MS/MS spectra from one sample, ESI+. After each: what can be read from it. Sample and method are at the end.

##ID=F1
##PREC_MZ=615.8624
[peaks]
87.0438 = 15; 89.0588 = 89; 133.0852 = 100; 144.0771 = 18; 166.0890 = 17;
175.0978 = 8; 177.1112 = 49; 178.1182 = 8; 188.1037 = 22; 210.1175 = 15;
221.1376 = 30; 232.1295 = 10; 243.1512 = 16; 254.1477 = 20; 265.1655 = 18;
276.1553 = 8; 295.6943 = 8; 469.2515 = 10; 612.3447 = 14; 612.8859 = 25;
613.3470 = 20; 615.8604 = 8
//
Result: By mass alone: 89.0588 C4H9O2+, 87.0438 C4H7O2+. No confident formula. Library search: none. RT 220 s.

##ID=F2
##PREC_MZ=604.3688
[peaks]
80.0538 = 11; 87.0444 = 13 = C4H7O2+; 89.0591 = 65 = C4H9O2+; 102.0680 = 8; 107.0717 = 6;
117.0909 = 7 = C6H13O2+; 124.0807 = 14; 131.0745 = 5; 133.0850 = 100 = C6H13O3+; 146.0935 = 8;
155.0987 = 15; 175.1022 = 5; 177.1116 = 71 = C8H17O4+; 199.1258 = 24; 210.1146 = 5;
221.1391 = 37; 243.1523 = 22; 254.1417 = 9; 265.1644 = 14 = C12H25O6+; 593.8564 = 6;
601.8521 = 11; 602.3530 = 8
//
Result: Ion formula probably C30H54NO11+. This scan alone may not settle the call. RT 221 s.

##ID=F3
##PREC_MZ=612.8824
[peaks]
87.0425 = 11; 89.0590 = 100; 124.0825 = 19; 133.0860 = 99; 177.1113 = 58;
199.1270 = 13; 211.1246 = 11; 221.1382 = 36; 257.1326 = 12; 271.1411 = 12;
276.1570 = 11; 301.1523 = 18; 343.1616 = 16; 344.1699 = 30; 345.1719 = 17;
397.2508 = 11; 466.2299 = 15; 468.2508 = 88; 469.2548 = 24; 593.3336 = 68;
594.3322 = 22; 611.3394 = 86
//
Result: By mass alone: 133.0860 C6H13O3+, 89.0590 C4H9O2+. No confident formula. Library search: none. RT 221 s.

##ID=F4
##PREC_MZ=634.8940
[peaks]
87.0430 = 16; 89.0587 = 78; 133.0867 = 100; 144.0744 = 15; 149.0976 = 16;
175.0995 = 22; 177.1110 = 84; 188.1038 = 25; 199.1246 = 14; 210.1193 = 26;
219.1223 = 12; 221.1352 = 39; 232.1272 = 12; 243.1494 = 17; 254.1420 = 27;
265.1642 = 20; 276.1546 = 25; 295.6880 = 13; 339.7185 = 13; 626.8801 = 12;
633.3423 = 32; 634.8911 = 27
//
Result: By mass alone: 89.0587 C4H9O2+. No confident formula. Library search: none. RT 222 s.

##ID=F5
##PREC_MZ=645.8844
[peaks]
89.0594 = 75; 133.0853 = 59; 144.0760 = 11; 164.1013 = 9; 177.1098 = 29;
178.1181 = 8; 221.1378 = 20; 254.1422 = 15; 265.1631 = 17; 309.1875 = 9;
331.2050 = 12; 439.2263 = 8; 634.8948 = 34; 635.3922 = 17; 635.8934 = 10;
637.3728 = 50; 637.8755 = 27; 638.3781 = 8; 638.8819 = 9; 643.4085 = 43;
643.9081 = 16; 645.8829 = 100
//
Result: By mass alone: 144.0760 C5H10N3O2+, 89.0594 C4H9O2+. No confident formula. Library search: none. RT 222 s.

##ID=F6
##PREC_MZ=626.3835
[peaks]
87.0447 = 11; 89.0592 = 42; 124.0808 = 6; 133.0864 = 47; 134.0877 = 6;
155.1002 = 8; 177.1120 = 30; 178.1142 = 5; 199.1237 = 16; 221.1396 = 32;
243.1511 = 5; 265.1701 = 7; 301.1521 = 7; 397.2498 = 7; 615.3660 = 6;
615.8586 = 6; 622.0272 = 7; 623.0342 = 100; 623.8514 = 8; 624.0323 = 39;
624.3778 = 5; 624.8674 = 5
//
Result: By mass alone: 133.0864 C6H13O3+, 89.0592 C4H9O2+. No confident formula. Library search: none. RT 222 s.

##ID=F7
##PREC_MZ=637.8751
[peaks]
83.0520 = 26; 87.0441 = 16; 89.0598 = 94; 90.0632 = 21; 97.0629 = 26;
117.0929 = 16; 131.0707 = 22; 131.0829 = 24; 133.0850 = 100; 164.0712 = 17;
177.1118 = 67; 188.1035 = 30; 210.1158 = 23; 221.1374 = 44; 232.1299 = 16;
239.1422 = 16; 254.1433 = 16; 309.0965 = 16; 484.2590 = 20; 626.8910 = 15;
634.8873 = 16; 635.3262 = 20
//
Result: By mass alone: 131.0707 C6H11O3+, 89.0598 C4H9O2+, 87.0441 C4H7O2+. No confident formula. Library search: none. RT 223 s.

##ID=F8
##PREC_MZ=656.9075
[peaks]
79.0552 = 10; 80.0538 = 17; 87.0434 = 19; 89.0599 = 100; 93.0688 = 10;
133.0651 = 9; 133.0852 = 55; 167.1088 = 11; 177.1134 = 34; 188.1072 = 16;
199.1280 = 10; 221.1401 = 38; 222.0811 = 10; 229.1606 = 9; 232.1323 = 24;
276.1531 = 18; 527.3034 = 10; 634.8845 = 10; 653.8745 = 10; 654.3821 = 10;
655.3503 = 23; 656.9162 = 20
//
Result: By mass alone: 89.0599 C4H9O2+, 87.0434 C4H7O2+. No confident formula. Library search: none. RT 224 s.

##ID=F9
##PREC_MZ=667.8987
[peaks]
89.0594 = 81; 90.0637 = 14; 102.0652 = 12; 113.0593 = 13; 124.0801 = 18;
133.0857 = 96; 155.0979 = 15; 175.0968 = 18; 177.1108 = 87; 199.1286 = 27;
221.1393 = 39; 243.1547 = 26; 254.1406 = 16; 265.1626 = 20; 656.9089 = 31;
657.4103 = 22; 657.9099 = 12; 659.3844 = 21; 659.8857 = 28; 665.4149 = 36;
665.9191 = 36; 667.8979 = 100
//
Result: By mass alone: 133.0857 C6H13O3+, 102.0652 C3H8N3O+, 89.0594 C4H9O2+. No confident formula. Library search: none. RT 224 s.

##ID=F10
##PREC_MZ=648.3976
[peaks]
87.0443 = 34 = C4H7O2+; 89.0593 = 59 = C4H9O2+; 117.0894 = 17; 125.0570 = 9; 133.0856 = 100 = C6H13O3+;
134.0867 = 11; 142.0983 = 12; 145.0975 = 9; 155.0976 = 14; 177.1134 = 64 = C11H15NO+•;
221.1391 = 26; 243.1519 = 30; 265.1649 = 9 = C12H25O6+; 377.2116 = 11; 503.2444 = 13;
531.6864 = 9; 628.3251 = 11; 630.3229 = 14; 641.9016 = 9; 645.3536 = 10;
645.8925 = 18; 646.3746 = 16
//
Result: Ion formula probably C32H58NO12+. This scan alone may not settle the call. RT 224 s.

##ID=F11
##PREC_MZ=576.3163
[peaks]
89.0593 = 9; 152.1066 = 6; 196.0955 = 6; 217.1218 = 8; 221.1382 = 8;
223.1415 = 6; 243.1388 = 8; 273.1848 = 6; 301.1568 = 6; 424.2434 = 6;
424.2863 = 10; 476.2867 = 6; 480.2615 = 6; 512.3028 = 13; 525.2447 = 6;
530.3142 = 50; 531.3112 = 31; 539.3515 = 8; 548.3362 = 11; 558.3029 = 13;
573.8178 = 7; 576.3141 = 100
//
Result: Losses from the precursor: H2O to 558.3029. By mass alone: 152.1066 C9H14NO+, 89.0593 C4H9O2+. No confident formula. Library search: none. RT 224 s.

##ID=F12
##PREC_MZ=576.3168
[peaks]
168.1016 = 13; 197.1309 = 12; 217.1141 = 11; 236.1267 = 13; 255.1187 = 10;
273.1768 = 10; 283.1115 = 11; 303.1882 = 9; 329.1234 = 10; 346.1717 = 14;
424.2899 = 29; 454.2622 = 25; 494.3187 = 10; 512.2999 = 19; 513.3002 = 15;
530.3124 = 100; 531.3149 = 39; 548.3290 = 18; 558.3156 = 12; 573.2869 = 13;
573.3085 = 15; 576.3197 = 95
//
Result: Losses from the precursor: CH2O2 to 530.3124, CH2O2 + H2O to 512.2999. No confident formula. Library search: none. RT 225 s.

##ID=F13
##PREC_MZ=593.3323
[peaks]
133.0853 = 3; 164.0689 = 5; 166.0883 = 6; 178.0866 = 3; 180.1016 = 3;
210.1139 = 2; 211.1223 = 5 = C14H15N2+; 212.1290 = 3; 225.1368 = 6; 285.1598 = 15 = C17H21N2O2+;
286.1631 = 3; 343.1649 = 96 = C19H23N2O4+; 344.1709 = 78 = C19H24N2O4+•; 345.1783 = 40 = C19H25N2O4+; 346.1849 = 11 = C14H26N4O6+•;
467.2418 = 3; 468.2466 = 8 = C26H34N3O5+ (C7H11NO lost); 469.2533 = 9; 470.2642 = 32 = C26H36N3O5+ (C7H9NO lost); 471.2667 = 10;
591.3184 = 55; 593.3315 = 100 = C33H45N4O6+ (precursor)
//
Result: Ion C33H45N4O6+, likely [M+H]+ of C33H44N4O6; structure open. RT 227 s.
Chance of each structure for C33H44N4O6 [M+H]+: CCC1=C(C)C(=O)NC1CC1=NC(=Cc2[nH]c(CC3NC(=O)C(CC)C3C)c(C)c2CCC(=O)O)C(CCC(=O)O)=C1C (in silico) (12%); CCC=C(C)C(Cc1[nH]c(C=C2N=C(CC3NC(=O)C(C)=C3CC)C(C)=C2CCC(=O)O)c(CCC(=O)O)c1C)NC=O (4%); other (84%)

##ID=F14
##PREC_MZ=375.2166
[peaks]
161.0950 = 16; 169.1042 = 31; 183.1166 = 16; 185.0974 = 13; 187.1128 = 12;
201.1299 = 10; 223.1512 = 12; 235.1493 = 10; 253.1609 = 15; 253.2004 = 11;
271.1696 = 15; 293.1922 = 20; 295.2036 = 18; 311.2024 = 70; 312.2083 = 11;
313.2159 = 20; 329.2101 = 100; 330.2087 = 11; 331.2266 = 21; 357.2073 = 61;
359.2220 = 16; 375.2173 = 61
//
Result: The ion is C22H31O5+. This scan alone may not settle the call. RT 229 s.

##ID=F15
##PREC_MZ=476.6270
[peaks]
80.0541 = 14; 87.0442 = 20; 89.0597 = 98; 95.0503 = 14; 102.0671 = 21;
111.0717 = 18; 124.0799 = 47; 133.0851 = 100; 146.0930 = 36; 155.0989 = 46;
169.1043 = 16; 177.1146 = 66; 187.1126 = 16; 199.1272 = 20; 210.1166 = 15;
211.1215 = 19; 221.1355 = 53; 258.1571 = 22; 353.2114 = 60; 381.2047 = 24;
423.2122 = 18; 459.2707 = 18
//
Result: By mass alone: 89.0597 C4H9O2+, 87.0442 C4H7O2+. No confident formula. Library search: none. RT 229 s.

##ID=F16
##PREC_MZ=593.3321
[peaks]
133.0851 = 3; 136.0749 = 3; 166.0880 = 5; 180.1022 = 3 = C10H14NO2+; 211.1241 = 4;
225.1391 = 3 = C15H17N2+; 226.1451 = 2; 270.1318 = 2; 271.1443 = 4 = C16H19N2O2+; 285.1585 = 12 = C17H21N2O2+;
286.1615 = 4; 303.1689 = 2; 343.1650 = 78 = C19H23N2O4+; 344.1720 = 67 = C19H24N2O4+•; 345.1790 = 43 = C19H25N2O4+;
346.1851 = 8; 468.2481 = 10 = C26H34N3O5+ (C7H11NO lost); 469.2562 = 10 = C28H37O6+ (C5H8N4 lost); 470.2665 = 32 = C31H36NO3+ (C2H9N3O3 lost); 471.2672 = 9;
591.3187 = 41; 593.3336 = 100 = C33H45N4O6+ (precursor)
//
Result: Ion C33H45N4O6+, likely [M+H]+ of C33H44N4O6; structure open. RT 231 s.
Chance of each structure for C33H44N4O6 [M+H]+: CCC1=C(C)C(=O)NC1CC1=NC(=Cc2[nH]c(CC3NC(=O)C(CC)C3C)c(C)c2CCC(=O)O)C(CCC(=O)O)=C1C (in silico) (12%); CCC=C(C)C(Cc1[nH]c(C=C2N=C(CC3NC(=O)C(C)=C3CC)C(C)=C2CCC(=O)O)c(CCC(=O)O)c1C)NC=O (4%); other (84%)

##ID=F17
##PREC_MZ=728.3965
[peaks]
81.0311 = 14 = C3H3N3+•; 81.0723 = 11; 131.0856 = 9 = C10H11+; 147.0809 = 10 = C10H11O+; 149.0967 = 9;
153.0877 = 10; 167.1157 = 10 = C7H13N5+•; 175.1117 = 9 = C12H15O+; 263.1599 = 10; 282.1502 = 12 = C7H20N7O5+;
339.1683 = 14; 339.2109 = 12; 377.2303 = 11; 415.7372 = 9; 416.1127 = 10;
474.2336 = 20 = C23H32N5O6+; 502.2206 = 20 = C27H34O9+•; 587.3138 = 18; 615.3163 = 11 = C35H43N4O6+ (CH11N3O3 lost); 616.3206 = 9;
725.3989 = 11; 728.4003 = 100 = C36H54N7O9+ (precursor)
//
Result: Ion formula probably C36H54N7O9+. This scan alone may not settle the call. RT 231 s.
Chance of each structure for C36H53N7O9 [M+H]+: CC(C)CC1NC(=O)C(Cc2ccc(O)cc2)NC(=O)CNC(=O)C(CO)NC(=O)C2CCCN2C(=O)C2CCCN2C(=O)C(CC(C)C)NC1=O (15%); Citrusin III, CC(C)CC1NC(=O)C2CCCN2C(=O)C(CO)NC(=O)CNC(=O)C(Cc2ccc(O)cc2)NC(=O)C2CCCN2C(=O)C(CC(C)C)NC1=O (8%); other (77%)

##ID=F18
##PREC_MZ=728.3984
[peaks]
81.0342 = 16 = C5H5O+; 129.0699 = 7 = C10H9+; 138.1262 = 8; 153.0908 = 7 = C9H13O2+; 169.0907 = 11;
197.1344 = 8; 211.1351 = 9 = C15H17N+•; 224.1030 = 11 = C10H14N3O3+; 242.1106 = 14; 243.1186 = 8;
339.1650 = 13; 377.1827 = 9; 447.3026 = 8; 475.2390 = 9 = C20H35N4O9+; 478.2911 = 8;
502.2312 = 11; 504.2364 = 9 = C30H34NO6+; 587.3170 = 12; 615.3262 = 41; 617.3190 = 7;
700.4005 = 27 = C35H54N7O8+ (CO lost); 728.3923 = 100 = C36H54N7O9+ (precursor)
//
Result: Ion formula probably C36H54N7O9+. This scan alone may not settle the call. RT 232 s.
Chance of each structure for C36H53N7O9 [M+H]+: CC(C)CC1NC(=O)C(Cc2ccc(O)cc2)NC(=O)CNC(=O)C(CO)NC(=O)C2CCCN2C(=O)C2CCCN2C(=O)C(CC(C)C)NC1=O (15%); Citrusin III, CC(C)CC1NC(=O)C2CCCN2C(=O)C(CO)NC(=O)CNC(=O)C(Cc2ccc(O)cc2)NC(=O)C2CCCN2C(=O)C(CC(C)C)NC1=O (8%); other (77%)

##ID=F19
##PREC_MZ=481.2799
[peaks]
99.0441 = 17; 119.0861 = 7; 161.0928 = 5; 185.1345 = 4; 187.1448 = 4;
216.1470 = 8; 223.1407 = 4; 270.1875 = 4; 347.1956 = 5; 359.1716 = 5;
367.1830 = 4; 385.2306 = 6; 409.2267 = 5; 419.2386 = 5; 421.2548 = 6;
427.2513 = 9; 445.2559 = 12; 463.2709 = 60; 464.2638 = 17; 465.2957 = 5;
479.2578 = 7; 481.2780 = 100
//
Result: Ion formula probably C26H41O8+. This scan alone may not settle the call. RT 234 s.

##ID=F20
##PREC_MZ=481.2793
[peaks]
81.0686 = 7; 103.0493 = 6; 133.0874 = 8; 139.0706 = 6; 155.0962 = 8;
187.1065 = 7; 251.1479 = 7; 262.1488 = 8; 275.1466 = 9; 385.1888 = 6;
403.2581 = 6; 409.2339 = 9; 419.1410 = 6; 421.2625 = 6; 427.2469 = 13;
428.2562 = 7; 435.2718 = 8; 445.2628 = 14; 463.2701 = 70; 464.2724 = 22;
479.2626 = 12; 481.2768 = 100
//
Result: Ion formula probably C26H41O8+. This scan alone may not settle the call. RT 234 s.

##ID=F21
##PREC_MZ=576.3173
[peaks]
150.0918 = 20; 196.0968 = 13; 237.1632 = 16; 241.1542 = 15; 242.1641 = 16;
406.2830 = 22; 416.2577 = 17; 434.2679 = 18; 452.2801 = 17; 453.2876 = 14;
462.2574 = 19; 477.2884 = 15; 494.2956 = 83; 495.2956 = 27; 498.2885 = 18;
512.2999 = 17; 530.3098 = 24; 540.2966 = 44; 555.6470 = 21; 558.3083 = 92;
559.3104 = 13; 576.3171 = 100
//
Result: Losses from the precursor: 2 H2O to 540.2966, CH2O2 to 530.3098, CH2O2 + H2O to 512.2999. By mass alone: 150.0918 C9H12NO+. No confident formula. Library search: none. RT 235 s.

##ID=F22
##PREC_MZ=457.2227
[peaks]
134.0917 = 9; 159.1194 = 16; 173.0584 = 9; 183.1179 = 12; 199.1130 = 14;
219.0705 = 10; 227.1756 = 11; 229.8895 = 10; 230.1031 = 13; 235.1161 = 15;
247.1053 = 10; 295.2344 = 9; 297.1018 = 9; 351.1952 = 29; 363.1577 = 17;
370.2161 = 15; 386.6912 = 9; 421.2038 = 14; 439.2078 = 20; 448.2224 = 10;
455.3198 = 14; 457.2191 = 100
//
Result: The ion is C26H33O7+. This scan alone may not settle the call. RT 235 s.

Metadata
Source: Homo sapiens
MS platform: maXis
Study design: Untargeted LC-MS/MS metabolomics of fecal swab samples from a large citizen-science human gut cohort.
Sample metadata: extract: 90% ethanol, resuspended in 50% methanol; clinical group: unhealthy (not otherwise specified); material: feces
Data set: AmericanGut3K dataset
Keywords: Fecal
Repository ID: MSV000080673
